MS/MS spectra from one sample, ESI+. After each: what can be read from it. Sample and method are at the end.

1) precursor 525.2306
525.2305	100	precursor
177.1643	6
209.1532	4	C13H21O2+
273.1108	3	C16H17O4+
195.1723	3	C13H23O+
121.1006	2	C9H13+
Assignment: C24H38NaO11+; most likely C24H38O11 as [M+Na]+. No structure assigned. Class: Fatty Acyls. This ion alone may not settle the call. (p = 0.91). It comes off at 3.4 min.

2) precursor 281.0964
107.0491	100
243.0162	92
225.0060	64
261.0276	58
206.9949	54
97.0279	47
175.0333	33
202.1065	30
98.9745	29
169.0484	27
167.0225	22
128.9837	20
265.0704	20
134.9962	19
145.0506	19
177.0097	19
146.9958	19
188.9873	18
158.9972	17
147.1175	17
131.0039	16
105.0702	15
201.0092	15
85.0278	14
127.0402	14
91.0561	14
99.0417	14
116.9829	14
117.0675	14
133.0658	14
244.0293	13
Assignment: Small ions: 107.0491 C7H7O+, 105.0702 C8H9+, 85.0278 C4H5O2+. It comes off at 3.6 min.

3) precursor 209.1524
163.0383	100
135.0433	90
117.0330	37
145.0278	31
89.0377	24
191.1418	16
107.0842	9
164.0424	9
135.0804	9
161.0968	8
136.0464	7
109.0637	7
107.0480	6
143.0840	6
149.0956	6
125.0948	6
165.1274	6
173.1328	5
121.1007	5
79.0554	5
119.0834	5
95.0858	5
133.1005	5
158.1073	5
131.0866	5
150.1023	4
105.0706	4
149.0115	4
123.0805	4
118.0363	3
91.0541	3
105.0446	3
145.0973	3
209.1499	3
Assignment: C13H21O2+; most likely C13H20O2 as [M+H]+. No structure assigned. Much of the strong signal is not assigned to this ion. It comes off at 4.1 min.

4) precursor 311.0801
156.0761	100	C6H10N3O2+
156.0106	40	C6H6NO2S+
108.0439	39	C6H6NO+
92.0493	24	C6H6N+
311.0801	15	precursor
154.0603	12	C6H8N3O2+
245.1021	11	C12H13N4O2+ (H2O2S lost)
218.0222	8	C6H8N3O4S+ (C6H7N lost)
155.0678	8
173.0572	8
157.0788	7
230.0784	4
127.0497	4
141.0526	4
110.0595	3
125.0578	3
Assignment: [M+H]+ of C12H14N4O4S, probably Sulfadimethoxine, COc1cc(NS(=O)(=O)c2ccc(N)cc2)nc(OC)n1. Class: Benzene and substituted derivatives. (p = 0.79). It comes off at 3.9 min.
Structure candidates for C12H14N4O4S [M+H]+, most likely first: Sulfadimethoxine, COc1cc(NS(=O)(=O)c2ccc(N)cc2)nc(OC)n1: 79%; sulphamoprine, COc1cc(OC)nc(NS(=O)(=O)c2ccc(N)cc2)n1: 9%; Sulfadoxine, COc1ncnc(NS(=O)(=O)c2ccc(N)cc2)c1OC: 5%; not listed: 7%

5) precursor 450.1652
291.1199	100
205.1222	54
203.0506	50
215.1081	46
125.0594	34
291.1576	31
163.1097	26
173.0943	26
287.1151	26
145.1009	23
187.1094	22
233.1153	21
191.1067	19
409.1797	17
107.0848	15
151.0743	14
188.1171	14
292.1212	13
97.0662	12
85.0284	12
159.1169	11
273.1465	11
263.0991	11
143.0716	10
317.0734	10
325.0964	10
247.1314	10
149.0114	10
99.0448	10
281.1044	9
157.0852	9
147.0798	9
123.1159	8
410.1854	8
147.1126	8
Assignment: Small ions: 159.1169 C12H15+, 145.1009 C11H13+, 125.0594 C7H9O2+, 123.1159 C9H15+, 107.0848 C8H11+, 85.0284 C4H5O2+. It comes off at 3.8 min.

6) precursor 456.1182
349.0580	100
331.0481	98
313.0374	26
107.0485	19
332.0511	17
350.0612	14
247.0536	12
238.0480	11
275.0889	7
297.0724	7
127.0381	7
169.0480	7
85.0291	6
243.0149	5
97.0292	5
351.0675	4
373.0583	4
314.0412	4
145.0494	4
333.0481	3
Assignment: No annotation. It comes off at 3.7 min.

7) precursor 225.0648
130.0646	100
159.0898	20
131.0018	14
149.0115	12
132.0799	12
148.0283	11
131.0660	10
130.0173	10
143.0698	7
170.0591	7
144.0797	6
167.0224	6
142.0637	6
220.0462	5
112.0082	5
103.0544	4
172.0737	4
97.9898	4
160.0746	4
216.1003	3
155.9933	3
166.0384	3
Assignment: Small ions: 143.0698 C7H11O3+, 142.0637 C10H8N+, 130.0646 C9H8N+. Commonly read as 130.0646 (indole methylene), though other structures fit. Formula candidates: C13H9N2O2+ 0.16. It comes off at 4.2 min.

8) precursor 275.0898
107.0487	100	C7H7O+
153.0177	44	C7H5O4+
147.0436	16	C9H7O2+
169.0491	10	C8H9O4+
119.0471	6
108.0519	5
273.0717	5
151.0378	4
148.0485	3
Assignment: [M+H]+ of C15H14O5; probably phloretin, O=C(CCc1ccc(O)cc1)c1c(O)cc(O)cc1O or a near isomer. Class: Linear 1,3-diarylpropanoids. (p = 0.74). It comes off at 4.3 min.
Structure candidates for C15H14O5 [M+H]+, most likely first: phloretin, O=C(CCc1ccc(O)cc1)c1c(O)cc(O)cc1O: 43%; not listed: 57%

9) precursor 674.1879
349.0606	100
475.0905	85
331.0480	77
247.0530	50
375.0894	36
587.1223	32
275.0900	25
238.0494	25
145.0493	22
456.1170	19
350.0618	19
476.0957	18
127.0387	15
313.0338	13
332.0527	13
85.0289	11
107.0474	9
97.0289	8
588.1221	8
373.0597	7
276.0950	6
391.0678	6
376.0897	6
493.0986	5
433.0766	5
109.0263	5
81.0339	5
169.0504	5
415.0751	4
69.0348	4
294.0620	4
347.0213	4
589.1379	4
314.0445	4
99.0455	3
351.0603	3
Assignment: Small ions: 127.0387 C6H7O3+, 85.0289 C4H5O2+. It comes off at 3.7 min.

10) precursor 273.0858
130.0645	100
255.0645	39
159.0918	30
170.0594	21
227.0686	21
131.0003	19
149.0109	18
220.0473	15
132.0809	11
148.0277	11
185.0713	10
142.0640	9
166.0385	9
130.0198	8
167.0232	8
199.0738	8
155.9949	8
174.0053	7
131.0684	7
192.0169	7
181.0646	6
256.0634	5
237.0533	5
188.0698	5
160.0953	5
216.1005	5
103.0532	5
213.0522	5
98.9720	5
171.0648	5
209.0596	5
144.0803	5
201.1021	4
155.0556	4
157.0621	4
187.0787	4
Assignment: Small ions: 142.0640 C10H8N+, 132.0809 C9H10N+, 130.0645 C9H8N+, 103.0532 C8H7+. Commonly read as 130.0645 (indole methylene), though other structures fit. It comes off at 4.2 min.

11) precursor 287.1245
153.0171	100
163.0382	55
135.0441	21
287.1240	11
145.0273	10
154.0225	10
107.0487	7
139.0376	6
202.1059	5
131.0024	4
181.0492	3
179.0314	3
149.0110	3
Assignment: Probably not a sample metabolite as such: calcium adduct ion, CaC9H24N2O4Na+. (p = 0.50). It comes off at 3.9 min.

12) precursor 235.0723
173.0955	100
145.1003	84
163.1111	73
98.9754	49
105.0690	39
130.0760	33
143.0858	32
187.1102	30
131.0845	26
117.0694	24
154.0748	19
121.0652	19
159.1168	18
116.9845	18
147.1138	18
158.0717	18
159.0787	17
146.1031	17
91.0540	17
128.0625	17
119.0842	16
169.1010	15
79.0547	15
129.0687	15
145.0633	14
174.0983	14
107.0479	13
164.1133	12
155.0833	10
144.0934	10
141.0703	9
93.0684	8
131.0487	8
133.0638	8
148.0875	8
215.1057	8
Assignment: Small ions: 143.0858 C11H11+, 131.0845 C10H11+, 129.0687 C10H9+, 121.0652 C8H9O+, 117.0694 C9H9+, 105.0690 C8H9+, 91.0540 C7H7+, 79.0547 C6H7+. Commonly read as 91.0540 (benzyl or tropylium), though other structures fit. It comes off at 3.6 min.

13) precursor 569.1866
275.0909	100	C15H15O5+
107.0489	92	C7H7O+
169.0493	43	C8H9O4+
276.0939	18
133.0488	13	C5H9O4+
115.0375	10	C5H7O3+
108.0522	9
149.0589	9	C9H9O2+
97.0284	8	C5H5O2+
317.0992	6	C17H17O6+
353.1017	6
211.0600	5	C10H11O5+
341.1013	4	C19H17O6+
170.0506	4
127.0390	4
85.0282	4
287.0920	4
299.0882	3
277.0975	3
Assignment: C26H33O14+; most likely C26H32O14 as [M+H]+. No structure assigned. Class: Flavonoids. (p = 1.00). It comes off at 3.5 min.
Structure candidates for C26H32O14 [M+H]+, most likely first: O=C(CCc1ccc(O)cc1)c1c(O)cc(O)cc1OC1OC(COC2OCC(O)C(O)C2O)C(O)C(O)C1O: 30%; Phloretin xylosyl-galactoside, O=C(CCc1ccc(O)cc1)c1c(O)cc(O)cc1OC1OC(CO)C(O)C(O)C1OC1OC(CO)C(O)C1O: 4%; not listed: 66%

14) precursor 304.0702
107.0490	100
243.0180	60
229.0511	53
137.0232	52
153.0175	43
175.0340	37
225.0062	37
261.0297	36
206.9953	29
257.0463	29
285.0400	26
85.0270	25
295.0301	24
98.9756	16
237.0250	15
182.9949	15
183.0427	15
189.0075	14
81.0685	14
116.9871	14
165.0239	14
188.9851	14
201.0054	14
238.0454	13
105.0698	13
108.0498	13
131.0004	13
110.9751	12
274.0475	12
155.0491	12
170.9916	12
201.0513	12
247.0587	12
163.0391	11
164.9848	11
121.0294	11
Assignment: Small ions: 107.0490 C7H7O+. It comes off at 3.5 min.

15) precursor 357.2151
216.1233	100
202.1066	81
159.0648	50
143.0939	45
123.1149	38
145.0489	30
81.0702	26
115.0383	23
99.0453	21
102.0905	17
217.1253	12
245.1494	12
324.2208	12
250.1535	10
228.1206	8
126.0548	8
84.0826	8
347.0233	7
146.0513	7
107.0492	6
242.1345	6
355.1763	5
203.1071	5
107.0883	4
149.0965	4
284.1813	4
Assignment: Probably not a sample metabolite as such: magnesium adduct ion, MgC17H34N2O2Cl+. (p = 0.51). It comes off at 3.5 min.

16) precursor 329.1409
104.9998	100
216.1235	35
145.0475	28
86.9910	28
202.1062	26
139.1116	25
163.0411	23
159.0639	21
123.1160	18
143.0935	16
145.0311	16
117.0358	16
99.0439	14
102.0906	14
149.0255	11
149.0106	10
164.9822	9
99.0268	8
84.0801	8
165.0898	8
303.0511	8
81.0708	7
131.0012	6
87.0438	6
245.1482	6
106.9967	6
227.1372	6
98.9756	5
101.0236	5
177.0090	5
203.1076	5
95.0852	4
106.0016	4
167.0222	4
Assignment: Small ions: 139.1116 C9H15O+, 123.1160 C9H15+, 99.0439 C5H7O2+, 87.0438 C4H7O2+, 84.0801 C5H10N+. It comes off at 3.5 min.

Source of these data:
Source given for the study: food metagenome
Instrument: maXis
Material: supernatant from fermenting juice
Method: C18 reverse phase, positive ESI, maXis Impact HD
Latitude and longitude as deposited: 33.07 N, 116.59 W
Strain: apple variety Fuji
Time: day 10 of fermentation
Extract: methanol
Study: GFOP - Food - Plate1-26;28
